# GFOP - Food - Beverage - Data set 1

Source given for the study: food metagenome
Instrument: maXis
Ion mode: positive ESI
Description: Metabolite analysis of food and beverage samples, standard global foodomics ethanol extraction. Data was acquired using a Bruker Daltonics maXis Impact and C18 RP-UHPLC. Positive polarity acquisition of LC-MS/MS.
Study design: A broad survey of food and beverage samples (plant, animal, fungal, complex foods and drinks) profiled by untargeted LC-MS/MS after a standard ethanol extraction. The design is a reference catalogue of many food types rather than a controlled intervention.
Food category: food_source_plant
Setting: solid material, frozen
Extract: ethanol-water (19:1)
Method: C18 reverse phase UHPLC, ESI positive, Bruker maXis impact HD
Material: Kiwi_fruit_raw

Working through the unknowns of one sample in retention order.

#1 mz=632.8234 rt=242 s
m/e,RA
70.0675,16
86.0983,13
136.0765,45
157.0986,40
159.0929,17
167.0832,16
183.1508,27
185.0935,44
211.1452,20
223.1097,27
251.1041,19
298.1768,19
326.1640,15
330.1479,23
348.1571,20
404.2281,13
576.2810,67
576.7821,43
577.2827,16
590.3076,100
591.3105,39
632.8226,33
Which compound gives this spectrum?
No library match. Formula: undetermined.

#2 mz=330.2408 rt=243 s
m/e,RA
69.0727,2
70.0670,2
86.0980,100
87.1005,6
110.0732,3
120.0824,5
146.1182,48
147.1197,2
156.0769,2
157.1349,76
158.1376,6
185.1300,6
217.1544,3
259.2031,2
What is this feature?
Likely formula C16H31N3O4 ([M+H]+, ion C16H32N3O4+). Class: Polypeptides. Confidence 0.98.
Annotated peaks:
185.1300 C9H17N2O2+ (loss of C7H15NO2)
157.1349 C8H17N2O+ (loss of C8H15NO3)
146.1182 C7H16NO2+ (loss of C9H16N2O2)

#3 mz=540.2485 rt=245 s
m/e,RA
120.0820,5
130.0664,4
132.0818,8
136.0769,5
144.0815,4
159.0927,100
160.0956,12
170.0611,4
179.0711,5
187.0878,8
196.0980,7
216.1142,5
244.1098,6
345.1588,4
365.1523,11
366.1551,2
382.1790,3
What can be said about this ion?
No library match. Formula: undetermined. Fragments with one fitting formula: 132.0818 C9H10N+.

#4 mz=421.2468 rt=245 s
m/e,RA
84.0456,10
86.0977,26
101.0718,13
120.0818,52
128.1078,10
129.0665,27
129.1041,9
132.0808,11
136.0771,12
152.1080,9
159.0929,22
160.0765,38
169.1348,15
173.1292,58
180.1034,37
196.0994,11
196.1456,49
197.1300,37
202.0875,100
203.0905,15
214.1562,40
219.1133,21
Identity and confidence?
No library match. Ranked ion formulas (unconfirmed): C26H33N2O3+ (score 0.10, explains 96%). Fragments with one fitting formula: 169.1348 C9H17N2O+, 152.1080 C9H14NO+, 132.0808 C9H10N+, 128.1078 C7H14NO+, 101.0718 C4H9N2O+, 86.0977 C5H12N+, 84.0456 C4H6NO+. Possible markers: 86.0977 (leucine or isoleucine immonium).

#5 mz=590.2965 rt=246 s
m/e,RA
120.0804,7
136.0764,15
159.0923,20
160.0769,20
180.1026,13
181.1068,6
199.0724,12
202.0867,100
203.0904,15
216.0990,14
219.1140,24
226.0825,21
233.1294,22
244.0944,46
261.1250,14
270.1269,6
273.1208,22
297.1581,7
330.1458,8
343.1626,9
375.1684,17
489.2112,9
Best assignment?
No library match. Formula: undetermined. Fragments with one fitting formula: 159.0923 C10H11N2+. Possible markers: 159.0923 (tryptophan immonium).

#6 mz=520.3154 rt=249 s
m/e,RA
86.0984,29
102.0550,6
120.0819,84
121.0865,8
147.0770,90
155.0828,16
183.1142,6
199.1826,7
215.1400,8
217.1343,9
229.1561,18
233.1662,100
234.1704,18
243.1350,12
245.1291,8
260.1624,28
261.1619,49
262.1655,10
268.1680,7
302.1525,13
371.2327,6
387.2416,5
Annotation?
Best ion formula, uncertain: C26H42N5O6+. Confidence 0.59.
Annotated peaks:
387.2416 C21H31N4O3+ (loss of C5H11NO3)
261.1619 C15H21N2O2+
260.1624 C11H22N3O4+
245.1291 C14H17N2O2+
243.1350 C11H19N2O4+
233.1662 C14H21N2O+
229.1561 C11H21N2O3+
217.1343 C13H17N2O+
215.1400 C10H19N2O3+
183.1142 C9H15N2O2+
155.0828 C7H11N2O2+
147.0770 C5H11N2O3+
102.0550 C4H8NO2+

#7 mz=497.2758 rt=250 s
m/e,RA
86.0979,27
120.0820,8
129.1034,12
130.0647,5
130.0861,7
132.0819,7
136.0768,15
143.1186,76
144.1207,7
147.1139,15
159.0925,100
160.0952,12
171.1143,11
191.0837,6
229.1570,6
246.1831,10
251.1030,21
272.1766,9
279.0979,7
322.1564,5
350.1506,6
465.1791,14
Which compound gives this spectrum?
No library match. Formula: undetermined. Fragments with one fitting formula: 159.0925 C10H11N2+, 132.0819 C9H10N+. Possible markers: 159.0925 (tryptophan immonium).

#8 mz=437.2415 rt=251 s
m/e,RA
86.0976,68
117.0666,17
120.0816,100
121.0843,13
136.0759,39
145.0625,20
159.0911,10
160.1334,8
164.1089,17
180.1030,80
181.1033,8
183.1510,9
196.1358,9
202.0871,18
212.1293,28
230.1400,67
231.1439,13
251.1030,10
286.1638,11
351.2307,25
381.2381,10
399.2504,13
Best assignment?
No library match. Formula: undetermined. Fragments with one fitting formula: 86.0976 C5H12N+. Possible markers: 86.0976 (leucine or isoleucine immonium).

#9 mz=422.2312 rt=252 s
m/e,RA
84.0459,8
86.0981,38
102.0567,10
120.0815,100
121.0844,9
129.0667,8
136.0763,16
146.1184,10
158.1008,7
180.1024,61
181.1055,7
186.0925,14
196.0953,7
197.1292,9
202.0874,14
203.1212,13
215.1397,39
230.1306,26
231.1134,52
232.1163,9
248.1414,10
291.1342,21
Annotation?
Likely formula C21H31N3O6 ([M+H]+, ion C21H32N3O6+). A better scan would help confirm this. Confidence 0.91.
Annotated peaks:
291.1342 C15H19N2O4+ (loss of C6H13NO2)
231.1134 C13H15N2O2+ (loss of C8H17NO4)
230.1306 C13H16N3O+ (loss of C8H16O5)
215.1397 C10H19N2O3+
202.0874 C12H12NO2+
197.1292 C10H17N2O2+
186.0925 C12H12NO+
180.1024 C10H14NO2+
146.1184 C7H16NO2+
129.0667 C5H9N2O2+

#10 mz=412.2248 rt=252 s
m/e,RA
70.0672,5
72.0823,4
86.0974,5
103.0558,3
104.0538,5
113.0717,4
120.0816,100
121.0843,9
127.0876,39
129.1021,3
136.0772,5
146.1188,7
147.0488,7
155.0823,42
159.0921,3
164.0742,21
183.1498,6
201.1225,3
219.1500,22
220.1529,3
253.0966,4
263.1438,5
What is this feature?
Best ion formula, uncertain: C23H30N3O4+. Confidence 0.65.
Structure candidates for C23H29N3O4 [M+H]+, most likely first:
Phe-Val-Phe, CC(C)C(NC(=O)C(N)Cc1ccccc1)C(=O)NC(Cc1ccccc1)C(=O)O, p=0.31
Phe-Phe-Val, CC(C)C(NC(=O)C(Cc1ccccc1)NC(=O)C(N)Cc1ccccc1)C(=O)O, p=0.10
none of these, p=0.59
Annotated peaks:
263.1438 C19H19O+ (loss of C4H11N3O3)
219.1500 C13H19N2O+ (loss of C10H11NO3)
183.1498 C10H19N2O+
155.0823 C7H11N2O2+
146.1188 C7H16NO2+
127.0876 C6H11N2O+
86.0974 C5H12N+

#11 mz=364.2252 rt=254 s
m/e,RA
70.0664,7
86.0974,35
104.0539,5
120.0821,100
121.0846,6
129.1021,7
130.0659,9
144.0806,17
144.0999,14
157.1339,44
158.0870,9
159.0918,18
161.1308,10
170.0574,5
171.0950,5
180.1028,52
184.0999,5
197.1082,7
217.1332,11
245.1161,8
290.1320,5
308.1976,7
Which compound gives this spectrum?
Best ion formula, uncertain: C19H30N3O4+. Confidence 0.58.
Structure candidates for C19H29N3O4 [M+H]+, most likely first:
COC(=O)C(Cc1ccccc1)NC(=O)C(CC(C)C)NC(=O)C(C)N (in silico), p=0.05
CCCCC(NC(=O)C(C)N)C(=O)NC(Cc1ccccc1)C(=O)OC, p=0.05
none of these, p=0.90
Annotated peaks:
308.1976 C16H26N3O3+ (loss of C3H4O)
217.1332 C13H17N2O+ (loss of C6H13NO3)
197.1082 C13H13N2+ (loss of C6H17NO4)
180.1028 C10H14NO2+ (loss of C9H16N2O2)
170.0574 C6H8N3O3+ (loss of C13H22O)
159.0918 C10H11N2+
157.1339 C8H17N2O+
144.0806 C10H10N+
130.0659 C9H8N+
86.0974 C5H12N+
70.0664 C4H8N+

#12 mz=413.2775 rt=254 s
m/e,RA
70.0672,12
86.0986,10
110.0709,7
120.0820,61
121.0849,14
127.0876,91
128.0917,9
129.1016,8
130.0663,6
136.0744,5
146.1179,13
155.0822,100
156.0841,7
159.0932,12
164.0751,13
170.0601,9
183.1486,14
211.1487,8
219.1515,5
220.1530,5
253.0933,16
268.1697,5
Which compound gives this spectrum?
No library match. Formula: undetermined. Fragments with one fitting formula: 130.0663 C9H8N+, 127.0876 C6H11N2O+, 110.0709 C5H8N3+.

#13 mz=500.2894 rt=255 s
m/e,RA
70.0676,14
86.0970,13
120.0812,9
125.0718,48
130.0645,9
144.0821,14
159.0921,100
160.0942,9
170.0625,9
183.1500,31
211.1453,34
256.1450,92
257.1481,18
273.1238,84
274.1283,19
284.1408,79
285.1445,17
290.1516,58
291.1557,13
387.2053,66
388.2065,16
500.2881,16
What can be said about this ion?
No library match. Formula: undetermined. Fragments with one fitting formula: 159.0921 C10H11N2+, 144.0821 C10H10N+, 125.0718 C6H9N2O+, 86.0970 C5H12N+. Possible markers: 159.0921 (tryptophan immonium).

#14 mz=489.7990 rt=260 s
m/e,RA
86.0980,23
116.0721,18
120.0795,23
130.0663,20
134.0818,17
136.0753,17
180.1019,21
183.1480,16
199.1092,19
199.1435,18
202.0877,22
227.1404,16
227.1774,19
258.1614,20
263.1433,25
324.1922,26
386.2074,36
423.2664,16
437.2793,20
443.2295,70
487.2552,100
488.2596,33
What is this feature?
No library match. Formula: undetermined. Fragments with one fitting formula: 134.0818 C5H12NO3+, 130.0663 C9H8N+. Possible markers: 130.0663 (indole methylene).

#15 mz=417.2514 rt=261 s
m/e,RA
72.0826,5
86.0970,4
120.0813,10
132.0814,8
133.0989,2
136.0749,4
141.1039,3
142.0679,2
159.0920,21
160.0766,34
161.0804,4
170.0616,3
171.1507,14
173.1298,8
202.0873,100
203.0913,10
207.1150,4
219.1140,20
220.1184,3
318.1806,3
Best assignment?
Best ion formula, uncertain: C22H33N4O4+. Confidence 0.59.
Annotated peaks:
219.1140 C12H15N2O2+ (loss of C10H18N2O2)
202.0873 C12H12NO2+
173.1298 C8H17N2O2+
171.1507 C9H19N2O+
160.0766 C10H10NO+
159.0920 C10H11N2+
132.0814 C9H10N+

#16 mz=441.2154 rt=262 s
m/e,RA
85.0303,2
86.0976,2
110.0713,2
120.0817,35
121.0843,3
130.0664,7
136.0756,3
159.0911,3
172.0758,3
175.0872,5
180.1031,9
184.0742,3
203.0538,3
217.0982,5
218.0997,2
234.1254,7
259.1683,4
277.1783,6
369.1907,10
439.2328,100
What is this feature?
Best ion formula, uncertain: C23H29N4O5+. Some main peaks are unassigned, so the spectrum may be mixed.

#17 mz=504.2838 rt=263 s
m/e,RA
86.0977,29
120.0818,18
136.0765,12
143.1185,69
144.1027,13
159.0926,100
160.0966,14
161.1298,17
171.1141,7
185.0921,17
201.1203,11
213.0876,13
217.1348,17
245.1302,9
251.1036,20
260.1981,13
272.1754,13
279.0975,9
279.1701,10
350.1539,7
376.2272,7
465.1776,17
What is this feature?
Best ion formula, uncertain: C25H38N5O6+. Confidence 0.50.
Annotated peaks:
279.0975 C13H15N2O5+
272.1754 C16H22N3O+
260.1981 C12H26N3O3+
251.1036 C12H15N2O4+
245.1302 C14H17N2O2+
217.1348 C13H17N2O+
213.0876 C9H13N2O4+
185.0921 C8H13N2O3+
171.1141 C8H15N2O2+
161.1298 C7H17N2O2+
159.0926 C10H11N2+
144.1027 C7H14NO2+
143.1185 C7H15N2O+
86.0977 C5H12N+

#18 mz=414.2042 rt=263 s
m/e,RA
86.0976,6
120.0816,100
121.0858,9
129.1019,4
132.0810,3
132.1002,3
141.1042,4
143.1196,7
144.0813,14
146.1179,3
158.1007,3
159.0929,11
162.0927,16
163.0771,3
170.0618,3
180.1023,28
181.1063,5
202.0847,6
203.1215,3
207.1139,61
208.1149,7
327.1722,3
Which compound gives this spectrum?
Likely formula C22H27N3O5 ([M+H]+, ion C22H28N3O5+). Confidence 0.83.
Structure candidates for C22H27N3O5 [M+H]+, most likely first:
COC(=O)C(Cc1ccccc1)NC(=O)C(Cc1ccc(O)cc1)NC(=O)C(C)N (in silico), p=0.08
COC(=O)C(Cc1ccccc1)NC(=O)C(Cc1ccccc1)NC(=O)C(N)CO (in silico), p=0.08
none of these, p=0.84
Annotated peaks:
207.1139 C11H15N2O2+
180.1023 C10H14NO2+
162.0927 C10H12NO+
159.0929 C10H11N2+
144.0813 C10H10N+
86.0976 C5H12N+

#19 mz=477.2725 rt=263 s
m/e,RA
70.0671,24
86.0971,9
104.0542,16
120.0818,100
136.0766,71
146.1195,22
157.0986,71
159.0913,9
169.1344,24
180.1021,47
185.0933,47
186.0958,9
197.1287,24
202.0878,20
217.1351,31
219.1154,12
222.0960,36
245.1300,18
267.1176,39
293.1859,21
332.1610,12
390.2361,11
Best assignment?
Best ion formula, uncertain: C24H37N4O6+. Confidence 0.55.
Annotated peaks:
332.1610 C17H22N3O4+ (loss of C7H15NO2)
293.1859 C16H25N2O3+ (loss of C8H12N2O3)
245.1300 C14H17N2O2+
217.1351 C13H17N2O+
202.0878 C12H12NO2+
197.1287 C10H17N2O2+
185.0933 C8H13N2O3+
180.1021 C10H14NO2+
169.1344 C9H17N2O+
159.0913 C10H11N2+
157.0986 C7H13N2O2+
86.0971 C5H12N+

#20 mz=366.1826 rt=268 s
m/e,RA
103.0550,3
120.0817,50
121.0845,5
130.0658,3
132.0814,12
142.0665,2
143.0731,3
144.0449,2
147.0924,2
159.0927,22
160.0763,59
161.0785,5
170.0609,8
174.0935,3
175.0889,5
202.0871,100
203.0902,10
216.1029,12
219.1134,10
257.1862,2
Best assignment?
Likely COC(=O)C(Cc1c[nH]c2ccccc12)NC(=O)C(N)Cc1ccccc1 or a close isomer (C21H23N3O3, [M+H]+). Class: Carboxylic acids and derivatives. Confidence 0.73.
Structure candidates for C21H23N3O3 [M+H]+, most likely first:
COC(=O)C(Cc1c[nH]c2ccccc12)NC(=O)C(N)Cc1ccccc1, p=0.73
none of these, p=0.27
Annotated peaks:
219.1134 C12H15N2O2+ (loss of C9H9NO)
216.1029 C13H14NO2+ (loss of C8H10N2O)
202.0871 C12H12NO2+ (loss of C9H12N2O)
170.0609 C11H8NO+ (loss of C10H16N2O2)
160.0763 C10H10NO+
159.0927 C10H11N2+
132.0814 C9H10N+

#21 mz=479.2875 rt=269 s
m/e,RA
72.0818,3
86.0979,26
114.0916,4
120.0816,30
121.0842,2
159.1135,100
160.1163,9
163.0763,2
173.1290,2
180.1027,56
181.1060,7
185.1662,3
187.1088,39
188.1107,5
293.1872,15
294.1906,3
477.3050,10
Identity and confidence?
Best ion formula, uncertain: C24H39N4O6+. Confidence 0.58.
Structure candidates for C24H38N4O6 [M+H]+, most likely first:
COC(=O)C(CC(C)C)NC(=O)C(Cc1ccccc1)NC(=O)C(N)CCCCNCC(=O)O (in silico), p=0.11
none of these, p=0.89
Annotated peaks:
293.1872 C16H25N2O3+ (loss of C8H14N2O3)
187.1088 C8H15N2O3+
180.1027 C10H14NO2+
159.1135 C7H15N2O2+
114.0916 C6H12NO+

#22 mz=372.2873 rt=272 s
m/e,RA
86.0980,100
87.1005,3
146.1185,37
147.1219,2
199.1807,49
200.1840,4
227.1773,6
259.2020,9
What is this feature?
Likely formula C19H37N3O4 ([M+H]+, ion C19H38N3O4+). Some main peaks are unassigned, so the spectrum may be mixed.
